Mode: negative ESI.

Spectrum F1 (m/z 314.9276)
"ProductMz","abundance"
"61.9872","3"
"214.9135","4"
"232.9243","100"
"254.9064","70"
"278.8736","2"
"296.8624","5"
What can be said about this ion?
Likely inorganic or metal-containing ion. Elutes at 0.3 min. Collision energy 30.

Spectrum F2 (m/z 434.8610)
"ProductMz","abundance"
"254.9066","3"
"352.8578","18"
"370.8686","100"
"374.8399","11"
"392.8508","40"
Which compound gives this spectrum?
Likely inorganic or metal-containing ion. Elutes at 0.4 min. Collision energy 30.

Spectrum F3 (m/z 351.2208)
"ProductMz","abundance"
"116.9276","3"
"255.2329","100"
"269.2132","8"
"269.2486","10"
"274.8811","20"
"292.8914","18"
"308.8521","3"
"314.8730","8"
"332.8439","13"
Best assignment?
Ion formula probably C17H35O5S-. Another ion of the same compound would help confirm this. Elutes at 0.3 min. Collision energy 30.

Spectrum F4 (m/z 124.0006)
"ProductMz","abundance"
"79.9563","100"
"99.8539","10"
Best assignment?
Likely inorganic or metal-containing ion. This scan alone may not settle the call. Elutes at 0.3 min. Collision energy 30.

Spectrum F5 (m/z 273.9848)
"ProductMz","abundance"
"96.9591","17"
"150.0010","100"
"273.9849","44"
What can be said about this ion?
Ion formula probably C9H8NO5S2-. Elutes at 0.6 min. Collision energy 30.
Assigned peaks: 273.9849 = C9H8NO5S2- (precursor); 150.0010 = C7H4NOS- (C2H4O4S lost); 96.9591 = HO4S- (C9H7NOS lost)

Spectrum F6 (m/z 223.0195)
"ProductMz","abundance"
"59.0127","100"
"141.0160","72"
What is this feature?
Reads as salt cluster ion (C6H9O6Na2-). Elutes at 0.4 min. Collision energy 30.

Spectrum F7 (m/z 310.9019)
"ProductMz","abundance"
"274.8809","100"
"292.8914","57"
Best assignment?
Ion formula probably C5H5Cl2O9S-. Another ion of the same compound would help confirm this. Elutes at 0.3 min. Collision energy 30.
Assigned peaks: 292.8914 = C5H3Cl2O8S- (H2O lost); 274.8809 = C5HCl2O7S- (2 H2O lost)

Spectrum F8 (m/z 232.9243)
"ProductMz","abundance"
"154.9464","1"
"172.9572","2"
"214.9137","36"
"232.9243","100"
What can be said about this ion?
Likely inorganic or metal-containing ion. Elutes at 0.4 min. Collision energy 30.

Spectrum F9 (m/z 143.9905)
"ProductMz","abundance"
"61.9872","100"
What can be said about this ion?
Reads as salt cluster ion (C2H3NO5Na-). This scan alone may not settle the call. Elutes at 0.3 min. Collision energy 30.

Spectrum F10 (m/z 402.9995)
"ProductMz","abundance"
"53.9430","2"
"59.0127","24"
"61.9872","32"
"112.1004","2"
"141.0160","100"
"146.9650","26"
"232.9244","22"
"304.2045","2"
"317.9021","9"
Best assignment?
Reads as salt cluster ion (C8H15O12PNa3-). Elutes at 0.3 min. Collision energy 30.

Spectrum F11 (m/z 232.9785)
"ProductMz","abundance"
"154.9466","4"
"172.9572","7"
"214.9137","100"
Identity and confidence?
Likely inorganic or metal-containing ion. The spectrum may be mixed. Elutes at 0.3 min. Collision energy 30.

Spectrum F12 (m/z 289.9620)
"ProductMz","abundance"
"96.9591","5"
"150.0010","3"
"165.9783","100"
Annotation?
Ion C9H8NO4S3-, likely [M-H]- of C9H9NO4S3; structure open. Class: Benzothiazoles. Elutes at 0.5 min. Collision energy 30.
Assigned peaks: 165.9783 = C7H4NS2- (C2H4O4S lost); 96.9591 = HO4S- (C9H7NS2 lost)
Candidates for C9H9NO4S3 [M-H]-, with the chance of each: O=S(=O)(O)OCCSc1nc2ccccc2s1 (in silico): 0.21; none of these: 0.79

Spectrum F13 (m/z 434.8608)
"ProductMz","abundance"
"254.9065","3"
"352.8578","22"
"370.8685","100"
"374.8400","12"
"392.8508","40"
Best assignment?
Likely inorganic or metal-containing ion. Elutes at 0.3 min. Collision energy 30.

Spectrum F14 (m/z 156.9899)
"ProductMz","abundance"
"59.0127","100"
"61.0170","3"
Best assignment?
Neutral losses: H3PO4 to 59.0127. Elutes at 0.3 min. Collision energy 30.

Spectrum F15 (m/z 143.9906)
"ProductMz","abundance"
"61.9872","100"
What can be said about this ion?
Reads as salt cluster ion (C2H3NO5Na-). This scan alone may not settle the call. Elutes at 0.4 min. Collision energy 30.

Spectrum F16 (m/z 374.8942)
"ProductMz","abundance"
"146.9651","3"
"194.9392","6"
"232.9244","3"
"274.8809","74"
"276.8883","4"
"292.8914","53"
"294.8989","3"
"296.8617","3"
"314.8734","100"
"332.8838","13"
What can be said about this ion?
Likely inorganic or metal-containing ion. Elutes at 0.3 min. Collision energy 30.

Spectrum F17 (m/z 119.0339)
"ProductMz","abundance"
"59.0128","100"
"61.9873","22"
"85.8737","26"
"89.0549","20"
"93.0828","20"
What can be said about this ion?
The ion at 59.0128 would be the monomer if this is a proton-bound dimer. Neutral losses: C2H4O2 to 59.0128. Elutes at 0.6 min. Collision energy 30.

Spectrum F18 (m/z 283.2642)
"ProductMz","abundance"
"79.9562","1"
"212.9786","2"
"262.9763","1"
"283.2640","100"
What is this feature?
Ion formula probably C18H35O2-. Elutes at 0.4 min. Collision energy 30.

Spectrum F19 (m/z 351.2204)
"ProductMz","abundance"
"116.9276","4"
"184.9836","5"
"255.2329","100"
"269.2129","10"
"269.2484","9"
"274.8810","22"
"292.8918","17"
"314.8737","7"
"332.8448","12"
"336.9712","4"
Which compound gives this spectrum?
Ion formula probably C17H35O5S-. Another ion of the same compound would help confirm this. Elutes at 0.4 min. Collision energy 30.

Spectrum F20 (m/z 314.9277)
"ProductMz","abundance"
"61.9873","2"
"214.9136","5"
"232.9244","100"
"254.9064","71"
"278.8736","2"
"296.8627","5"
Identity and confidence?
Likely inorganic or metal-containing ion. Elutes at 0.3 min. Collision energy 30.

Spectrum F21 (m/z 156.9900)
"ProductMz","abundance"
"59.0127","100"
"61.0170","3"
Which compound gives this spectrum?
Neutral losses: H3PO4 to 59.0127. Elutes at 0.4 min. Collision energy 30.

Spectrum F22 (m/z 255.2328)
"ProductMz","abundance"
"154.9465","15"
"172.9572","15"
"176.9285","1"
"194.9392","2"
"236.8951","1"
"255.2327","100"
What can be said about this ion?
Ion C16H31O2-, likely [M-H]- of C16H32O2; structure open. Elutes at 0.4 min. Collision energy 30.

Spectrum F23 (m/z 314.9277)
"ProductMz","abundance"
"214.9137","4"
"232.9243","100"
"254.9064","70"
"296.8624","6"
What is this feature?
Likely inorganic or metal-containing ion. Elutes at 0.4 min. Collision energy 30.

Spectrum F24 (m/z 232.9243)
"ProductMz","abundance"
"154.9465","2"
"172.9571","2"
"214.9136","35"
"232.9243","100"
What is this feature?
Likely inorganic or metal-containing ion. Elutes at 0.4 min. Collision energy 30.

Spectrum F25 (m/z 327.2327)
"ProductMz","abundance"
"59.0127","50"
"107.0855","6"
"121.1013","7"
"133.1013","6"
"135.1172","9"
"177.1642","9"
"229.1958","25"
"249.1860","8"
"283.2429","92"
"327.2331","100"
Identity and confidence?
Not annotated. Elutes at 0.6 min. Collision energy 30.

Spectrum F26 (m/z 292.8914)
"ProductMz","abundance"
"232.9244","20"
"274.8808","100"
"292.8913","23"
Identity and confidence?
Ion formula probably C5H3Cl2O8S-. This scan alone may not settle the call. Elutes at 0.3 min. Collision energy 30.
Assigned peaks: 292.8913 = C5H3Cl2O8S- (precursor); 274.8808 = C5HCl2O7S- (H2O lost); 232.9244 = C4H3Cl2O7- (COS lost)

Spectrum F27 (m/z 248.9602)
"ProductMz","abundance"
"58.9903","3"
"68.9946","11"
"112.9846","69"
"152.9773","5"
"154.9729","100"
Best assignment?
Likely inorganic or metal-containing ion. Elutes at 0.6 min. Collision energy 30.

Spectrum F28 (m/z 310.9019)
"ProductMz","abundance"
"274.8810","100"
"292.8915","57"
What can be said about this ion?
Ion formula probably C5H5Cl2O9S-. Another ion of the same compound would help confirm this. Elutes at 0.4 min. Collision energy 30.
Assigned peaks: 292.8915 = C5H3Cl2O8S- (H2O lost); 274.8810 = C5HCl2O7S- (2 H2O lost)

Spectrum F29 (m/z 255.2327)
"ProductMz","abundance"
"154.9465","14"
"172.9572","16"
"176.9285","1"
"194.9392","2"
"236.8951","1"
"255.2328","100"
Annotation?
Ion C16H31O2-, likely [M-H]- of C16H32O2; structure open. Elutes at 0.3 min. Collision energy 30.

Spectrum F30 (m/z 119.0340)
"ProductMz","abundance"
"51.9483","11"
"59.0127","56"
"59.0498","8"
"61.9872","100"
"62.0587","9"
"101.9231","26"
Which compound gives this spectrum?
The ion at 59.0127 would be the monomer if this is a proton-bound dimer. Neutral losses: C2H4O2 to 59.0127. Elutes at 0.4 min. Collision energy 30.

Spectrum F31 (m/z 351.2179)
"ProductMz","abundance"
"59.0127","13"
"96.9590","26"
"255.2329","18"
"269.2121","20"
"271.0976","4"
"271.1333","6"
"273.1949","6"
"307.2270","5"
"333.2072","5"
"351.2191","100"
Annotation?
Neutral losses: CO2 to 307.2270. Elutes at 0.6 min. Collision energy 30.

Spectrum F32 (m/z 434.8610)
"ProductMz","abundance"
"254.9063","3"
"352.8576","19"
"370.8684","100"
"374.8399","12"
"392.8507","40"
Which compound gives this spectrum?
Likely inorganic or metal-containing ion. Elutes at 0.4 min. Collision energy 30.

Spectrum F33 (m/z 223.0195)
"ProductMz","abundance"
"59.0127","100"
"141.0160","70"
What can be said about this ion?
Reads as salt cluster ion (C6H9O6Na2-). Elutes at 0.3 min. Collision energy 30.

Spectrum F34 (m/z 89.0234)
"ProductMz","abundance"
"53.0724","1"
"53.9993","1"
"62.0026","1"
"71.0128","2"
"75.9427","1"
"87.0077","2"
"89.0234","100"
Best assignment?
Ion C3H5O3-, likely [M-H]- of C3H6O3; structure open. Elutes at 0.6 min. Collision energy 30.

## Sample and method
Source: Mus musculus
Acquired on: Thermo Q Exactive HF-X Orbitrap
Treatment: fasting 18 h
Genotype: hepatic Pptc7 knockout
Method: HILIC negative mode
Extract: acetonitrile/methanol/water 4/4/2
Material: Liver
Data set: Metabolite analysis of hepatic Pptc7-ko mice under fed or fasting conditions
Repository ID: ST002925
